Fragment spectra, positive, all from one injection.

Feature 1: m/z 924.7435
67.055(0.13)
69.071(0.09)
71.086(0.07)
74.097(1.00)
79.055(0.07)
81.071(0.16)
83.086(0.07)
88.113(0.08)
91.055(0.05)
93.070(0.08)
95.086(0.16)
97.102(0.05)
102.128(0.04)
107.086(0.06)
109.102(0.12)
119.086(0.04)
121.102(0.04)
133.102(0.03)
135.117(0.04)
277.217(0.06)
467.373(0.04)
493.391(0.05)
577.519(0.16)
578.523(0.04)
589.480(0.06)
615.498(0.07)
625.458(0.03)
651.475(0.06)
Tentative composition C61H98NO5+. Another ion of the same compound would help confirm this. Confidence 0.65. Observed at 12.3 min.
Peak assignments: m/z 67.055 C5H7+; m/z 69.071 C5H9+; m/z 71.086 C5H11+; m/z 74.097 C4H12N+; m/z 79.055 C6H7+; m/z 81.071 C6H9+; m/z 83.086 C6H11+; m/z 88.113 C5H14N+; m/z 91.055 C7H7+; m/z 93.070 C7H9+; m/z 95.086 C7H11+; m/z 97.102 C7H13+; m/z 102.128 C6H16N+; m/z 107.086 C8H11+; m/z 109.102 C8H13+; m/z 119.086 C9H11+; m/z 121.102 C9H13+; m/z 277.217 C18H29O2+; m/z 493.391 C30H53O5+; m/z 577.519 C37H69O4+; m/z 589.480 C44H61+; m/z 615.498 C39H67O5+

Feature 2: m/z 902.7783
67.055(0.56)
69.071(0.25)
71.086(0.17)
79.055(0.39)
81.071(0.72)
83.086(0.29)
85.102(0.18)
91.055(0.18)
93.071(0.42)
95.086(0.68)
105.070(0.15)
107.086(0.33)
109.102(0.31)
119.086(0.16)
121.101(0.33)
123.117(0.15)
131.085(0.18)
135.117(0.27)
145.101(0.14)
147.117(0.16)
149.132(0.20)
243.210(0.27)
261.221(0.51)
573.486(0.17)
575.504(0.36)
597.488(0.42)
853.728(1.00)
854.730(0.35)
Tentative composition C56H104NO7+. Confidence 0.74. Observed at 12.3 min.
Peak assignments: m/z 67.055 C5H7+; m/z 69.071 C5H9+; m/z 71.086 C5H11+; m/z 79.055 C6H7+; m/z 81.071 C6H9+; m/z 83.086 C6H11+; m/z 85.102 C6H13+; m/z 91.055 C7H7+; m/z 93.071 C7H9+; m/z 95.086 C7H11+; m/z 105.070 C8H9+; m/z 107.086 C8H11+; m/z 109.102 C8H13+; m/z 119.086 C9H11+; m/z 121.101 C9H13+; m/z 123.117 C9H15+; m/z 131.085 C10H11+; m/z 135.117 C10H15+; m/z 145.101 C11H13+; m/z 147.117 C11H15+; m/z 149.132 C11H17+; m/z 243.210 C18H27+; m/z 261.221 C18H29O+; m/z 575.504 C37H67O4+; m/z 853.728 C55H97O6+ (CH7NO lost)

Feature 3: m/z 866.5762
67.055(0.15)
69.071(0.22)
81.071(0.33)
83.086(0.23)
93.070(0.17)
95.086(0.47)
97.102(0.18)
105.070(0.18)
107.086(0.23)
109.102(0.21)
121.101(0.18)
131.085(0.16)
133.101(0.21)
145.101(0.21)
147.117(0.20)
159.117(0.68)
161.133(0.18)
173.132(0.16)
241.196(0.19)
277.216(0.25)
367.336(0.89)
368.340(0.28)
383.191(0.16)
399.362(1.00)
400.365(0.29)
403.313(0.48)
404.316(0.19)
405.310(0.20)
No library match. No formula scored well. Low-mass fragments fit 161.133 C12H17+, 159.117 C12H15+, 147.117 C11H15+, 145.101 C11H13+, 133.101 C10H13+, 131.085 C10H11+, 121.101 C9H13+, 109.102 C8H13+, 107.086 C8H11+, 105.070 C8H9+, 97.102 C7H13+, 95.086 C7H11+, 93.070 C7H9+, 83.086 C6H11+, 81.071 C6H9+, 69.071 C5H9+, 67.055 C5H7+. Observed at 12.3 min.

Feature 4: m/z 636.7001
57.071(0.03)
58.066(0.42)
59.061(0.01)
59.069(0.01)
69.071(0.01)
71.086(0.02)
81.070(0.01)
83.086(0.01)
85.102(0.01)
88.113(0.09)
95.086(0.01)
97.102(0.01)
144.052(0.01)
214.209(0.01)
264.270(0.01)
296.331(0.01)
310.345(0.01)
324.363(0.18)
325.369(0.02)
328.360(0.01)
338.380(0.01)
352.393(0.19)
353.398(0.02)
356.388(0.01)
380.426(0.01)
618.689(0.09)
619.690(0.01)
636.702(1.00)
Tentative composition C43H90NO+. This scan alone may not settle the call. Confidence 0.56. Observed at 12.3 min.
Peak assignments: m/z 57.071 C4H9+; m/z 58.066 C3H8N+; m/z 71.086 C5H11+; m/z 88.113 C5H14N+; m/z 324.363 C22H46N+; m/z 352.393 C24H50N+; m/z 636.702 C43H90NO+ (precursor)

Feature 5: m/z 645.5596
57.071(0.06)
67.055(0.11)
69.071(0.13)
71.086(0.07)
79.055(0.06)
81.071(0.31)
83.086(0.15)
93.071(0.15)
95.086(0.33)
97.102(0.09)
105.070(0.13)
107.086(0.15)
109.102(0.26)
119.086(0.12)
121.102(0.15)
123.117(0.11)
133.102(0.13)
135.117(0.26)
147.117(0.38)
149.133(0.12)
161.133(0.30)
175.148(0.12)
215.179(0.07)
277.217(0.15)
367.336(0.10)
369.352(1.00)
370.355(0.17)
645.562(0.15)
Likely the lipid CE 18:4 (C45H72O2, [M+H]+). Confidence 0.76. Observed at 12.3 min.
Peak assignments: m/z 57.071 C4H9+; m/z 67.055 C5H7+; m/z 69.071 C5H9+; m/z 71.086 C5H11+; m/z 79.055 C6H7+; m/z 81.071 C6H9+; m/z 83.086 C6H11+; m/z 93.071 C7H9+; m/z 95.086 C7H11+; m/z 97.102 C7H13+; m/z 105.070 C8H9+; m/z 107.086 C8H11+; m/z 109.102 C8H13+; m/z 119.086 C9H11+; m/z 121.102 C9H13+; m/z 123.117 C9H15+; m/z 133.102 C10H13+; m/z 135.117 C10H15+; m/z 147.117 C11H15+; m/z 149.133 C11H17+; m/z 161.133 C12H17+; m/z 175.148 C13H19+; m/z 277.217 C18H29O2+; m/z 367.336 C27H43+; m/z 369.352 C27H45+; m/z 645.562 C45H73O2+ (precursor)

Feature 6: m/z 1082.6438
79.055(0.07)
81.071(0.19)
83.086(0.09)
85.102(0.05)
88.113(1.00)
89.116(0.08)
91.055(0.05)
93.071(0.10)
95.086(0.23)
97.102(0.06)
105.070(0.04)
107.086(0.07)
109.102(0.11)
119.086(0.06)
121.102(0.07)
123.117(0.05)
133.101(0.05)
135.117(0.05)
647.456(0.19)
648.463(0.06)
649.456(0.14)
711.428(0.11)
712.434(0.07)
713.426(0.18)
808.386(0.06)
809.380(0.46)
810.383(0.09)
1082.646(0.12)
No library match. No formula scored well. Low-mass fragments fit 123.117 C9H15+, 121.102 C9H13+, 119.086 C9H11+, 109.102 C8H13+, 107.086 C8H11+, 97.102 C7H13+, 95.086 C7H11+, 93.071 C7H9+, 91.055 C7H7+, 88.113 C5H14N+, 85.102 C6H13+, 83.086 C6H11+, 81.071 C6H9+, 79.055 C6H7+. Observed at 12.3 min.

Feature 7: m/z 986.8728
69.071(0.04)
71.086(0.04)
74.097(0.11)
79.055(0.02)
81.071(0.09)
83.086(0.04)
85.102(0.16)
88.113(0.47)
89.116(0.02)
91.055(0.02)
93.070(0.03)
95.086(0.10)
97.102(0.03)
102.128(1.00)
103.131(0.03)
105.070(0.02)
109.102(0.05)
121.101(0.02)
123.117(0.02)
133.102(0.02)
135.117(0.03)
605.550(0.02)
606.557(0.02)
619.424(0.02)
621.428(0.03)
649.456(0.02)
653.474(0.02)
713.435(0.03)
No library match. No formula scored well. Low-mass fragments fit 102.128 C6H16N+, 95.086 C7H11+, 88.113 C5H14N+, 85.102 C6H13+, 81.071 C6H9+, 74.097 C4H12N+. Observed at 12.3 min.

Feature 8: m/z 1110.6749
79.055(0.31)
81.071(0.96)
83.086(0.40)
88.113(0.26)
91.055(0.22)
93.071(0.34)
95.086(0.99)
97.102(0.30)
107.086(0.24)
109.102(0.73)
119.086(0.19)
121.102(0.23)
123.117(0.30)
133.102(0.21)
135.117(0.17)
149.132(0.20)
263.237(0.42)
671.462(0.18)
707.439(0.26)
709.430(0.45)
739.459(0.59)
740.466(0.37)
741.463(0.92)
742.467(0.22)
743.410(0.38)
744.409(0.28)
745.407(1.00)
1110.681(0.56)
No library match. No formula scored well. Low-mass fragments fit 149.132 C11H17+, 135.117 C10H15+, 133.102 C10H13+, 123.117 C9H15+, 121.102 C9H13+, 119.086 C9H11+, 109.102 C8H13+, 107.086 C8H11+, 97.102 C7H13+, 95.086 C7H11+, 93.071 C7H9+, 91.055 C7H7+, 88.113 C5H14N+, 83.086 C6H11+, 81.071 C6H9+, 79.055 C6H7+. Possible markers: 91.055 (benzyl or tropylium). Observed at 12.3 min.

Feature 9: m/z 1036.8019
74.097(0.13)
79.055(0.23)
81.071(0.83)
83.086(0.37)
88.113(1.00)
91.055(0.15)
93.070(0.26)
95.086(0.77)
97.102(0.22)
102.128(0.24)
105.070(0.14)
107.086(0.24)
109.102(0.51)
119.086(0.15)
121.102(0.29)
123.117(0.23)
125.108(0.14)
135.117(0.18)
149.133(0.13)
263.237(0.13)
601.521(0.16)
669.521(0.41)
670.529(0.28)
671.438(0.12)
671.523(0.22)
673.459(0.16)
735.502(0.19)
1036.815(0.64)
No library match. No formula scored well. Low-mass fragments fit 149.133 C11H17+, 125.108 C7H13N2+, 123.117 C9H15+, 121.102 C9H13+, 119.086 C9H11+, 109.102 C8H13+, 107.086 C8H11+, 105.070 C8H9+, 102.128 C6H16N+, 97.102 C7H13+, 95.086 C7H11+, 93.070 C7H9+, 91.055 C7H7+, 88.113 C5H14N+, 83.086 C6H11+, 81.071 C6H9+, 79.055 C6H7+, 74.097 C4H12N+. Possible markers: 91.055 (benzyl or tropylium). Observed at 12.3 min.

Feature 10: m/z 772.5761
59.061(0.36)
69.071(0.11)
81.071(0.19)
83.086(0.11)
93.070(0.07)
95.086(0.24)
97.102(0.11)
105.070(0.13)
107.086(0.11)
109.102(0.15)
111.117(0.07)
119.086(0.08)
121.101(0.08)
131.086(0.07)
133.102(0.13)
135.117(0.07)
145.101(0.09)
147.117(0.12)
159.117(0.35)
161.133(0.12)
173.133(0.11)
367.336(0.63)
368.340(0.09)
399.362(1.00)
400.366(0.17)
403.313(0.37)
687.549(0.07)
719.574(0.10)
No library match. No formula scored well. Low-mass fragments fit 161.133 C12H17+, 159.117 C12H15+, 147.117 C11H15+, 145.101 C11H13+, 135.117 C10H15+, 133.102 C10H13+, 131.086 C10H11+, 121.101 C9H13+, 119.086 C9H11+, 111.117 C8H15+, 109.102 C8H13+, 107.086 C8H11+, 105.070 C8H9+, 97.102 C7H13+, 95.086 C7H11+, 93.070 C7H9+, 83.086 C6H11+, 81.071 C6H9+, 69.071 C5H9+, 59.061 C2H7N2+. Observed at 12.3 min.

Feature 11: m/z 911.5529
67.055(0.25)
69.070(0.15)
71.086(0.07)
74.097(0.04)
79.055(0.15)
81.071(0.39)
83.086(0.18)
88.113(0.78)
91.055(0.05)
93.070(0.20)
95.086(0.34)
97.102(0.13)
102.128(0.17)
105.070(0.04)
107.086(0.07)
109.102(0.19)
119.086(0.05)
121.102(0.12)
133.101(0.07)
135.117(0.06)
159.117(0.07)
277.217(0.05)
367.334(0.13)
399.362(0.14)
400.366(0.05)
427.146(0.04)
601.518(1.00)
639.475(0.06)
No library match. No formula scored well. Low-mass fragments fit 159.117 C12H15+, 135.117 C10H15+, 133.101 C10H13+, 121.102 C9H13+, 109.102 C8H13+, 107.086 C8H11+, 102.128 C6H16N+, 97.102 C7H13+, 95.086 C7H11+, 93.070 C7H9+, 88.113 C5H14N+, 83.086 C6H11+, 81.071 C6H9+, 79.055 C6H7+, 71.086 C5H11+, 69.070 C5H9+, 67.055 C5H7+. Observed at 12.3 min.

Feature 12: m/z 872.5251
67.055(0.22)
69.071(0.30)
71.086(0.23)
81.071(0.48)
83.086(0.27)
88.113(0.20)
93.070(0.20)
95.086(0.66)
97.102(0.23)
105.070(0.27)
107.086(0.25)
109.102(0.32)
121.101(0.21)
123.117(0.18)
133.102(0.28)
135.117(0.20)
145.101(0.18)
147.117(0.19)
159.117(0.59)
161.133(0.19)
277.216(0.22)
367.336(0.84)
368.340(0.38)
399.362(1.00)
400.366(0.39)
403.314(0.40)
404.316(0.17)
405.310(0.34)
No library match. No formula scored well. Low-mass fragments fit 161.133 C12H17+, 159.117 C12H15+, 147.117 C11H15+, 145.101 C11H13+, 135.117 C10H15+, 133.102 C10H13+, 123.117 C9H15+, 121.101 C9H13+, 109.102 C8H13+, 107.086 C8H11+, 105.070 C8H9+, 97.102 C7H13+, 95.086 C7H11+, 93.070 C7H9+, 88.113 C5H14N+, 83.086 C6H11+, 81.071 C6H9+, 71.086 C5H11+, 69.071 C5H9+, 67.055 C5H7+. Observed at 12.3 min.

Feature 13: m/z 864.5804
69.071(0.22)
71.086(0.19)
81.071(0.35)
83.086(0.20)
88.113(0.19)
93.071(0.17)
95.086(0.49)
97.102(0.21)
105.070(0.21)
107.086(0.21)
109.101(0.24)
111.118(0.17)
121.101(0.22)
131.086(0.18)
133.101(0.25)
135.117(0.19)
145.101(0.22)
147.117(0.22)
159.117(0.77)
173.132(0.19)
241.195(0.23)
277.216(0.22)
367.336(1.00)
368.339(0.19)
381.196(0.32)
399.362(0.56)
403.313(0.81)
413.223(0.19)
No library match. No formula scored well. Low-mass fragments fit 159.117 C12H15+, 147.117 C11H15+, 145.101 C11H13+, 135.117 C10H15+, 133.101 C10H13+, 131.086 C10H11+, 121.101 C9H13+, 111.118 C8H15+, 109.101 C8H13+, 107.086 C8H11+, 105.070 C8H9+, 97.102 C7H13+, 95.086 C7H11+, 93.071 C7H9+, 88.113 C5H14N+, 83.086 C6H11+, 81.071 C6H9+, 71.086 C5H11+, 69.071 C5H9+. Observed at 12.4 min.

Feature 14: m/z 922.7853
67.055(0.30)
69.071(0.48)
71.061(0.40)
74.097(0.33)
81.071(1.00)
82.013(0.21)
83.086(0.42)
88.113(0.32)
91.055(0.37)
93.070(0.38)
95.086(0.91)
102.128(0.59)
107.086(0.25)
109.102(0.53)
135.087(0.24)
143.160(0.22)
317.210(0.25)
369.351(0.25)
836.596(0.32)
Tentative composition C59H104NO6+. Confidence 0.78. Observed at 12.4 min.
Peak assignments: m/z 67.055 C5H7+; m/z 69.071 C5H9+; m/z 81.071 C6H9+; m/z 83.086 C6H11+; m/z 91.055 C7H7+; m/z 93.070 C7H9+; m/z 95.086 C7H11+; m/z 107.086 C8H11+; m/z 109.102 C8H13+; m/z 369.351 C27H45+

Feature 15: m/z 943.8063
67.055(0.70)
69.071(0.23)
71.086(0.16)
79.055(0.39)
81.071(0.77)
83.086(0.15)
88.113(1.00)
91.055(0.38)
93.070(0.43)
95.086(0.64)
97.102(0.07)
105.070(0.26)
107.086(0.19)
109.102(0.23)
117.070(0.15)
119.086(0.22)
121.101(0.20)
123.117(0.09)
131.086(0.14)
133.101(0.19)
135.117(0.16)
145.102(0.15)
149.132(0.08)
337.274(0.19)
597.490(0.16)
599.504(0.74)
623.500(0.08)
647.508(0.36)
Tentative composition C58H107N2O7+. Another ion of the same compound would help confirm this. Confidence 0.70. Observed at 12.4 min.
Peak assignments: m/z 67.055 C5H7+; m/z 69.071 C5H9+; m/z 71.086 C5H11+; m/z 79.055 C6H7+; m/z 81.071 C6H9+; m/z 83.086 C6H11+; m/z 88.113 C5H14N+; m/z 91.055 C7H7+; m/z 93.070 C7H9+; m/z 95.086 C7H11+; m/z 97.102 C7H13+; m/z 105.070 C8H9+; m/z 107.086 C8H11+; m/z 109.102 C8H13+; m/z 117.070 C9H9+; m/z 119.086 C9H11+; m/z 121.101 C9H13+; m/z 123.117 C9H15+; m/z 131.086 C10H11+; m/z 133.101 C10H13+; m/z 135.117 C10H15+; m/z 145.102 C11H13+; m/z 149.132 C11H17+; m/z 337.274 C21H37O3+; m/z 623.500 C36H67N2O6+

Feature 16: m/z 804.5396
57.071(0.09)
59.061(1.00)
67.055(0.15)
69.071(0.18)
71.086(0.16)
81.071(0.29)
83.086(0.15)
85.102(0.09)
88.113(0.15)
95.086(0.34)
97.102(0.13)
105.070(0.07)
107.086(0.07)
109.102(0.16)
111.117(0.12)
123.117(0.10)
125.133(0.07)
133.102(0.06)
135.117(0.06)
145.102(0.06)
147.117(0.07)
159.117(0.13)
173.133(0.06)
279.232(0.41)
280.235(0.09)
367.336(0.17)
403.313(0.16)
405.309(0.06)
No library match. No formula scored well. Low-mass fragments fit 159.117 C12H15+, 147.117 C11H15+, 145.102 C11H13+, 135.117 C10H15+, 133.102 C10H13+, 125.133 C9H17+, 123.117 C9H15+, 111.117 C8H15+, 109.102 C8H13+, 107.086 C8H11+, 105.070 C8H9+, 97.102 C7H13+, 95.086 C7H11+, 88.113 C5H14N+, 85.102 C6H13+, 83.086 C6H11+, 81.071 C6H9+, 71.086 C5H11+, 69.071 C5H9+, 67.055 C5H7+, 59.061 C2H7N2+, 57.071 C4H9+. Observed at 12.4 min.

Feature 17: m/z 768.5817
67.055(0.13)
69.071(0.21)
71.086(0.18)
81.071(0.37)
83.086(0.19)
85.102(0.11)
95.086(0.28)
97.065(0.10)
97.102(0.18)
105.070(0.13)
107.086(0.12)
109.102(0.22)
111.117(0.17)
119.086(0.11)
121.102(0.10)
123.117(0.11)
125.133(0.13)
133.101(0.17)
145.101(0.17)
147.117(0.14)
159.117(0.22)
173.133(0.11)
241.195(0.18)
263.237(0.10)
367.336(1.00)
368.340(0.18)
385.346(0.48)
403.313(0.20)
Tentative composition C40H82NO12+. The call may need more than this one scan. Confidence 0.60. Observed at 12.4 min.
Structure candidates for C40H78O12 [M+NH4]+, most likely first: CCCCCCCCCCCC(=O)OCCOCCOCCOCCOCCOCCOCCOCCOCCOC(=O)CCCCCCCCC 23%; something else 77%
Peak assignments: m/z 67.055 C5H7+; m/z 69.071 C5H9+; m/z 71.086 C5H11+; m/z 81.071 C6H9+; m/z 83.086 C6H11+; m/z 85.102 C6H13+; m/z 95.086 C7H11+; m/z 97.065 C6H9O+; m/z 97.102 C7H13+; m/z 105.070 C8H9+; m/z 107.086 C8H11+; m/z 109.102 C8H13+; m/z 111.117 C8H15+; m/z 119.086 C9H11+; m/z 121.102 C9H13+; m/z 123.117 C9H15+; m/z 125.133 C9H17+; m/z 133.101 C10H13+; m/z 145.101 C11H13+; m/z 147.117 C11H15+; m/z 159.117 C12H15+; m/z 173.133 C13H17+; m/z 241.195 C18H25+; m/z 263.237 C18H31O+; m/z 367.336 C27H43+; m/z 385.346 C27H45O+

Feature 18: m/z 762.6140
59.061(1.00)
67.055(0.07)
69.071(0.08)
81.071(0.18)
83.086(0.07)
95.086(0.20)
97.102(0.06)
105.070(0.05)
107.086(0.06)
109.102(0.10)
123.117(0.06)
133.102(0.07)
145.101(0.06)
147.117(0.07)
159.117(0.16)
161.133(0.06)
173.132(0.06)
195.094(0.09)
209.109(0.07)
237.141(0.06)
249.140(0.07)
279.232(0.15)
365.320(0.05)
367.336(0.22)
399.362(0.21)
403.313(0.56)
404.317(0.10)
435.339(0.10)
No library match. No formula scored well. Low-mass fragments fit 161.133 C12H17+, 159.117 C12H15+, 147.117 C11H15+, 145.101 C11H13+, 133.102 C10H13+, 123.117 C9H15+, 109.102 C8H13+, 107.086 C8H11+, 105.070 C8H9+, 97.102 C7H13+, 95.086 C7H11+, 83.086 C6H11+, 81.071 C6H9+, 69.071 C5H9+, 67.055 C5H7+, 59.061 C2H7N2+. Observed at 12.4 min.

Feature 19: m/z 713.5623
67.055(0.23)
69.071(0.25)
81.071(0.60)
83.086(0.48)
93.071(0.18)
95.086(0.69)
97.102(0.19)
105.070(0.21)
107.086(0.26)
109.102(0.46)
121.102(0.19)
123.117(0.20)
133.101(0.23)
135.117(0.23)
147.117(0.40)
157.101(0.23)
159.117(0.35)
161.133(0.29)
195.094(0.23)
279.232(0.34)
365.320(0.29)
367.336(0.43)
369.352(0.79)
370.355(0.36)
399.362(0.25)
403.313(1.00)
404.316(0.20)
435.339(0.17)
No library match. No formula scored well. Low-mass fragments fit 161.133 C12H17+, 159.117 C12H15+, 157.101 C12H13+, 147.117 C11H15+, 135.117 C10H15+, 133.101 C10H13+, 123.117 C9H15+, 121.102 C9H13+, 109.102 C8H13+, 107.086 C8H11+, 105.070 C8H9+, 97.102 C7H13+, 95.086 C7H11+, 93.071 C7H9+, 83.086 C6H11+, 81.071 C6H9+, 69.071 C5H9+, 67.055 C5H7+. Observed at 12.4 min.

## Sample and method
Organism: Homo sapiens
Sample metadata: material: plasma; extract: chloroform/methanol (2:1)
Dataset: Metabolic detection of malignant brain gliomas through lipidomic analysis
